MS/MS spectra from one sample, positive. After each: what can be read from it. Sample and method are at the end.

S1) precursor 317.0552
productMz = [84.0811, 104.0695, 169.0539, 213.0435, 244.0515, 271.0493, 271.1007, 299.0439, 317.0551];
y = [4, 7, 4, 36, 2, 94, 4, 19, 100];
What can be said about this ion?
Neutral losses: H2O to 299.0439, CH2O2 to 271.0493. By mass alone: 104.0695 C4H10NO2+. Tentative formulas, best first: C12H14ClN2O6+ (83% of fragment height). Eluted at 1969 s.

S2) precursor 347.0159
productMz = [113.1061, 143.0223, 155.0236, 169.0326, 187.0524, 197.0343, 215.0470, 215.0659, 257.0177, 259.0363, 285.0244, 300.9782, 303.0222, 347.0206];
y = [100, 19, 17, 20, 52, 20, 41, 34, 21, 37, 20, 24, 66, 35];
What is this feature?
By mass alone: 113.1061 C6H13N2+. Eluted at 1970 s.

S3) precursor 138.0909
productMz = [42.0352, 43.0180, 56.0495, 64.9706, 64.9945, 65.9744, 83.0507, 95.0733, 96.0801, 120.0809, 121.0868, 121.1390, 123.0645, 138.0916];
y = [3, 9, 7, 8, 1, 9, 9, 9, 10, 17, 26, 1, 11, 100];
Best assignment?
Ion C8H12NO+, likely [M+H]+ of C8H11NO; structure open. Eluted at 1979 s.

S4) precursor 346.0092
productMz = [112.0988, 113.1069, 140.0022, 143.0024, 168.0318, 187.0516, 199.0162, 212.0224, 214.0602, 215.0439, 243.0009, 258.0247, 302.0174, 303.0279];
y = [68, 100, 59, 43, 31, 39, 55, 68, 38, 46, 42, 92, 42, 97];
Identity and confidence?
By mass alone: 113.1069 C6H13N2+. Eluted at 1987 s.

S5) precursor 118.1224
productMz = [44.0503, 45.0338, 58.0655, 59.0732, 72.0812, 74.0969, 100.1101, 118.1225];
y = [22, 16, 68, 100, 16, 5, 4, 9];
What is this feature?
[M+H]+ of C6H15NO, probably N,N-Diethylethanolamine, CCN(CC)CCO. Class: Organonitrogen compounds. Eluted at 1989 s.
Structure candidates for C6H15NO [M+H]+, most likely first: N,N-Diethylethanolamine, CCN(CC)CCO: 0.80; not listed: 0.20
Peak assignments: 44.0503 C2H6N+; 45.0338 C2H5O+; 58.0655 C3H8N+; 72.0812 C4H10N+; 74.0969 C4H12N+; 118.1225 C6H16NO+ (precursor)

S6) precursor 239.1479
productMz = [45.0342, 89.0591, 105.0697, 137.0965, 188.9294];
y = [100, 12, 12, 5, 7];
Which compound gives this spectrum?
Tentatively pentaethylene glycol, OCCOCCOCCOCCOCCO or a related isomer (C10H22O6, [M+H]+). This scan alone may not settle the call. Eluted at 1990 s.
Structure candidates for C10H22O6 [M+H]+, most likely first: pentaethylene glycol, OCCOCCOCCOCCOCCO: 0.41; not listed: 0.59
Peak assignments: 45.0342 C2H5O+; 89.0591 C4H9O2+; 105.0697 C8H9+; 137.0965 C9H13O+

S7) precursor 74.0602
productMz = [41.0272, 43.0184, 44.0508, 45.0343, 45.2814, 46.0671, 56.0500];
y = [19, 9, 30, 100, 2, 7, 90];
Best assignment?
Ion C3H8NO+, likely [M+H]+ of C3H7NO; structure open. Eluted at 2012 s.
Peak assignments: 43.0184 C2H3O+; 44.0508 C2H6N+; 45.0343 C2H5O+; 56.0500 C3H6N+

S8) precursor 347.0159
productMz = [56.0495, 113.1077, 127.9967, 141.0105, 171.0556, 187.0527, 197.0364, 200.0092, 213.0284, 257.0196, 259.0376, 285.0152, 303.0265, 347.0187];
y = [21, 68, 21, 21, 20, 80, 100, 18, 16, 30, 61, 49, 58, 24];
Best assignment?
Neutral losses: CO2 to 303.0265. By mass alone: 113.1077 C6H13N2+, 56.0495 C3H6N+. Eluted at 2024 s.

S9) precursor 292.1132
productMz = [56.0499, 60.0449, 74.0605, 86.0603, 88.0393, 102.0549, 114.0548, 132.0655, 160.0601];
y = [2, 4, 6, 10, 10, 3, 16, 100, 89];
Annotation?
Tentatively NC(=O)CN(CCN(CC(=O)O)CC(=O)O)CC(=O)O (C10H17N3O7, [M+H]+). Class: Carboxylic acids and derivatives. Eluted at 2059 s.
Structure candidates for C10H17N3O7 [M+H]+, most likely first: NC(=O)CN(CCN(CC(=O)O)CC(=O)O)CC(=O)O: 0.51; not listed: 0.49
Peak assignments: 60.0449 C2H6NO+; 74.0605 C3H8NO+; 86.0603 C4H8NO+; 88.0393 C3H6NO2+; 114.0548 C5H8NO2+; 132.0655 C5H10NO3+; 160.0601 C6H10NO4+

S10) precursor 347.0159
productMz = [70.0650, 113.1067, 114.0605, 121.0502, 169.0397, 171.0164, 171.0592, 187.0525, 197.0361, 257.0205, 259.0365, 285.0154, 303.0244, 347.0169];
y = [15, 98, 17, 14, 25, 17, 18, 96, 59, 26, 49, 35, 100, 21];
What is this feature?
Neutral losses: CO2 to 303.0244. By mass alone: 113.1067 C6H13N2+, 70.0650 C4H8N+. Commonly read as 70.0650 (proline immonium), though other structures fit. Eluted at 2071 s.

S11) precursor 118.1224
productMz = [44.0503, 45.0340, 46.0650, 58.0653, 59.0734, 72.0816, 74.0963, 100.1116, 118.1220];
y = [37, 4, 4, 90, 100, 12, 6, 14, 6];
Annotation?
[M+H]+ of C6H15NO, probably N,N-Diethylethanolamine, CCN(CC)CCO. Class: Organonitrogen compounds. Eluted at 2080 s.
Structure candidates for C6H15NO [M+H]+, most likely first: N,N-Diethylethanolamine, CCN(CC)CCO: 0.80; not listed: 0.20
Peak assignments: 44.0503 C2H6N+; 46.0650 C2H8N+; 58.0653 C3H8N+; 72.0816 C4H10N+; 74.0963 C4H12N+; 100.1116 C6H14N+; 118.1220 C6H16NO+ (precursor)

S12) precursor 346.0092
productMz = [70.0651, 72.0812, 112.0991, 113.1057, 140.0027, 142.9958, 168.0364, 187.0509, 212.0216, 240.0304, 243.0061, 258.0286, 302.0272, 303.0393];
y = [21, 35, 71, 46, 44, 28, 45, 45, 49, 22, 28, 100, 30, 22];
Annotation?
By mass alone: 72.0812 C4H10N+, 70.0651 C4H8N+. Commonly read as 70.0651 (proline immonium), though other structures fit. Eluted at 2084 s.

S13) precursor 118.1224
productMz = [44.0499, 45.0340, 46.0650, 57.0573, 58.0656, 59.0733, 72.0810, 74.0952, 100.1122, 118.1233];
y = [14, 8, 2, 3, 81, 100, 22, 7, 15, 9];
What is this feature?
[M+H]+ of C6H15NO, probably N,N-Diethylethanolamine, CCN(CC)CCO. Class: Organonitrogen compounds. Eluted at 2122 s.
Structure candidates for C6H15NO [M+H]+, most likely first: N,N-Diethylethanolamine, CCN(CC)CCO: 0.80; not listed: 0.20
Peak assignments: 44.0499 C2H6N+; 45.0340 C2H5O+; 58.0656 C3H8N+; 72.0810 C4H10N+; 74.0952 C4H12N+; 100.1122 C6H14N+; 118.1233 C6H16NO+ (precursor)

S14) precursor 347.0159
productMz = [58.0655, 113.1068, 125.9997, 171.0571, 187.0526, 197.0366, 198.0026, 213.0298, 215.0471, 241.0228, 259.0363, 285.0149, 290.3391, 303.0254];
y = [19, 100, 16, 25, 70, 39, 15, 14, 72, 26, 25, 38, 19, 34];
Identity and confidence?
Neutral losses: CO2 to 303.0254. By mass alone: 113.1068 C6H13N2+, 58.0655 C3H8N+. Eluted at 2127 s.

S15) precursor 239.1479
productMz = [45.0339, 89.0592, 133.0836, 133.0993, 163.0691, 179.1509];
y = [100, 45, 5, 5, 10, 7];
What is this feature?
Tentatively pentaethylene glycol, OCCOCCOCCOCCOCCO (C10H22O6, [M+H]+). Class: Organooxygen compounds. Eluted at 2131 s.
Structure candidates for C10H22O6 [M+H]+, most likely first: pentaethylene glycol, OCCOCCOCCOCCOCCO: 0.65; not listed: 0.35
Peak assignments: 45.0339 C2H5O+; 89.0592 C4H9O2+

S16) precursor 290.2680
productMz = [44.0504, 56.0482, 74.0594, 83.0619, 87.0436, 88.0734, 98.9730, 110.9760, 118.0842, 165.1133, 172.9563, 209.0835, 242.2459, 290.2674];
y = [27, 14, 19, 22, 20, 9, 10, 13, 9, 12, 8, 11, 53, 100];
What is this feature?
Tentative composition C16H36NO3+. This scan alone may not settle the call. Eluted at 2144 s.
Structure candidates for C16H32O3 [M+NH4]+, most likely first: hydroxyhexadecanoate, CCCCCCCCCCCCCCC(O)C(=O)O: 0.10; 16-hydroxypalmitic acid, O=C(O)CCCCCCCCCCCCCCCO: 0.04; not listed: 0.86
Peak assignments: 44.0504 C2H6N+; 56.0482 C3H6N+; 74.0594 C3H8NO+; 87.0436 C4H7O2+; 242.2459 C15H32NO+; 290.2674 C16H36NO3+ (precursor)

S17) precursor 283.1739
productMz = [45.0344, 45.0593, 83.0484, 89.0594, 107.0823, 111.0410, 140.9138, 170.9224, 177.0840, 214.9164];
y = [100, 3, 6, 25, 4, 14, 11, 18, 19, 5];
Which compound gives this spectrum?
By mass alone: 89.0594 C4H9O2+, 45.0344 C2H5O+. Commonly read as 89.0594 (polyethylene glycol unit), though other structures fit. Tentative formulas, best first: C12H27O7+ (45% of fragment height). Eluted at 2152 s.

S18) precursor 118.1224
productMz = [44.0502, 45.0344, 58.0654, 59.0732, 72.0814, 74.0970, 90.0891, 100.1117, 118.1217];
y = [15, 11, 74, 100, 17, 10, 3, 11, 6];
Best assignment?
[M+H]+ of C6H15NO, probably N,N-Diethylethanolamine, CCN(CC)CCO. Class: Organonitrogen compounds. Eluted at 2157 s.
Structure candidates for C6H15NO [M+H]+, most likely first: N,N-Diethylethanolamine, CCN(CC)CCO: 0.80; not listed: 0.20
Peak assignments: 44.0502 C2H6N+; 45.0344 C2H5O+; 58.0654 C3H8N+; 72.0814 C4H10N+; 74.0970 C4H12N+; 100.1117 C6H14N+; 118.1217 C6H16NO+ (precursor)

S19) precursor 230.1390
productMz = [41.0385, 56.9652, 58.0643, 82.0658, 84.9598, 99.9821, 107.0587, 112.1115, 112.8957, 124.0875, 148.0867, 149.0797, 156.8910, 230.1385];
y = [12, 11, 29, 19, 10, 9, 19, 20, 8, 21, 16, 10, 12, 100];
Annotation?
Tentative formulas, best first: C11H20NO4+ (61% of fragment height). Assuming C11H20NO4+: fragments: 149.0797 C6H13O4+, 112.1115 C7H14N+, 82.0658 C5H8N+, 58.0643 C3H8N+, 41.0385 C3H5+. Eluted at 2161 s.

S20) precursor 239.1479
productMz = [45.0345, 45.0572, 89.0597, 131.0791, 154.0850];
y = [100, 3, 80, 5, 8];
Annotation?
Tentatively pentaethylene glycol, OCCOCCOCCOCCOCCO (C10H22O6, [M+H]+). This scan alone may not settle the call. Eluted at 2167 s.
Structure candidates for C10H22O6 [M+H]+, most likely first: pentaethylene glycol, OCCOCCOCCOCCOCCO: 0.61; not listed: 0.39
Peak assignments: 45.0345 C2H5O+; 89.0597 C4H9O2+

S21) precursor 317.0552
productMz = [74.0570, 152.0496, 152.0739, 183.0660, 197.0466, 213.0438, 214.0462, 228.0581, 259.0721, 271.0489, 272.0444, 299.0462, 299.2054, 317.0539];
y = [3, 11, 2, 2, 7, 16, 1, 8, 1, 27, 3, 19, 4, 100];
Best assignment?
Tentative composition C18H9N2O4+. Eluted at 2168 s.
Structure candidates for C18H8N2O4 [M+H]+, most likely first: 4,5,9,10-tetrahydroxypyrene-2,7-dicarbonitrile, N#Cc1cc2c(O)c(O)c3cc(C#N)cc4c(O)c(O)c(c1)c2c34: 0.10; O=c1ccc(=O)c2c1c1[nH]c3ccccc3c1c1c(=O)[nH]c(=O)c21: 0.08; not listed: 0.82

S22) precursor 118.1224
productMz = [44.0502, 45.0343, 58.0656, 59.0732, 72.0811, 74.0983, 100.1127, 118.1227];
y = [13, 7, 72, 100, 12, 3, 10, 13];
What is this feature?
[M+H]+ of C6H15NO, probably N,N-Diethylethanolamine, CCN(CC)CCO. Class: Organonitrogen compounds. Eluted at 2189 s.
Structure candidates for C6H15NO [M+H]+, most likely first: N,N-Diethylethanolamine, CCN(CC)CCO: 0.80; not listed: 0.20
Peak assignments: 44.0502 C2H6N+; 45.0343 C2H5O+; 58.0656 C3H8N+; 72.0811 C4H10N+; 100.1127 C6H14N+; 118.1227 C6H16NO+ (precursor)

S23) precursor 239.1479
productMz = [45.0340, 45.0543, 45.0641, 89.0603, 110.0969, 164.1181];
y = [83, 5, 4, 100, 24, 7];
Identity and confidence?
By mass alone: 110.0969 C7H12N+, 89.0603 C4H9O2+, 45.0340 C2H5O+. Commonly read as 89.0603 (polyethylene glycol unit), though other structures fit. Tentative formulas, best first: C11H19N4O2+ (86% of fragment height). Eluted at 2200 s.

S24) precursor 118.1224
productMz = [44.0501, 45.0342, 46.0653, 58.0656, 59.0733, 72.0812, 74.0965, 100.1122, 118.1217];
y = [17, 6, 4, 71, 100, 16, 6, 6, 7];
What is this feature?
[M+H]+ of C6H15NO, probably N,N-Diethylethanolamine, CCN(CC)CCO. Class: Organonitrogen compounds. Eluted at 2224 s.
Structure candidates for C6H15NO [M+H]+, most likely first: N,N-Diethylethanolamine, CCN(CC)CCO: 0.80; not listed: 0.20
Peak assignments: 44.0501 C2H6N+; 45.0342 C2H5O+; 58.0656 C3H8N+; 72.0812 C4H10N+; 74.0965 C4H12N+; 100.1122 C6H14N+; 118.1217 C6H16NO+ (precursor)

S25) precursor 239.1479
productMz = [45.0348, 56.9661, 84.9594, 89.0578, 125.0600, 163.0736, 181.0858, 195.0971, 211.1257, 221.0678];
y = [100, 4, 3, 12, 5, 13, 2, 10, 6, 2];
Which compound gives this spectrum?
By mass alone: 45.0348 C2H5O+. Tentative formulas, best first: C10H23O6+ (37% of fragment height). Eluted at 2233 s.

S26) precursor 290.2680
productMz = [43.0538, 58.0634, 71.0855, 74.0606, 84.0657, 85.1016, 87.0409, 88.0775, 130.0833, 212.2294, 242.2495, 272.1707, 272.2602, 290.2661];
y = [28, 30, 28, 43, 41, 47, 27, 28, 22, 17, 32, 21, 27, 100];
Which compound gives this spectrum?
Ion C16H36NO3+, likely [M+H]+ of C16H35NO3; structure open. Eluted at 2238 s.
Peak assignments: 43.0538 C3H7+; 71.0855 C5H11+; 74.0606 C3H8NO+; 85.1016 C6H13+; 242.2495 C15H32NO+; 272.2602 C16H34NO2+; 290.2661 C16H36NO3+ (precursor)

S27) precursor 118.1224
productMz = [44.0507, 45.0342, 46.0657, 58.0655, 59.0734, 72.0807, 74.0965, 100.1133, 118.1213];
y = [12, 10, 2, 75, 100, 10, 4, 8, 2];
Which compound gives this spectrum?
[M+H]+ of C6H15NO, probably N,N-Diethylethanolamine, CCN(CC)CCO. Class: Organonitrogen compounds. Eluted at 2260 s.
Structure candidates for C6H15NO [M+H]+, most likely first: N,N-Diethylethanolamine, CCN(CC)CCO: 0.80; not listed: 0.20
Peak assignments: 44.0507 C2H6N+; 45.0342 C2H5O+; 58.0655 C3H8N+; 72.0807 C4H10N+; 100.1133 C6H14N+; 118.1213 C6H16NO+ (precursor)

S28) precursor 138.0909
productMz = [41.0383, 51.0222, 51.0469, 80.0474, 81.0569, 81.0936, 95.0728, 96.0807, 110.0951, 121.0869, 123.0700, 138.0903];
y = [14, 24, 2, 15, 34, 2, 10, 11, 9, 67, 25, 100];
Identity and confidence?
Composition C8H12NO+; not identified further. Eluted at 2266 s.

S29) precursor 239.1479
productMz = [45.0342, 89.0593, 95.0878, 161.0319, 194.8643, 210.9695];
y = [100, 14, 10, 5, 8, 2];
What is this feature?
[M+H]+ of C10H22O6; probably pentaethylene glycol, OCCOCCOCCOCCOCCO or a near isomer. Class: Organooxygen compounds. Eluted at 2269 s.
Structure candidates for C10H22O6 [M+H]+, most likely first: pentaethylene glycol, OCCOCCOCCOCCOCCO: 0.38; not listed: 0.62
Peak assignments: 45.0342 C2H5O+; 89.0593 C4H9O2+

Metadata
Organism or sample type: Homo sapiens
Acquired on: 6545 Q-TOF LC/MS
Study: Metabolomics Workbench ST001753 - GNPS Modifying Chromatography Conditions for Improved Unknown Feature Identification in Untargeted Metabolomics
Keywords: GNPS
MassIVE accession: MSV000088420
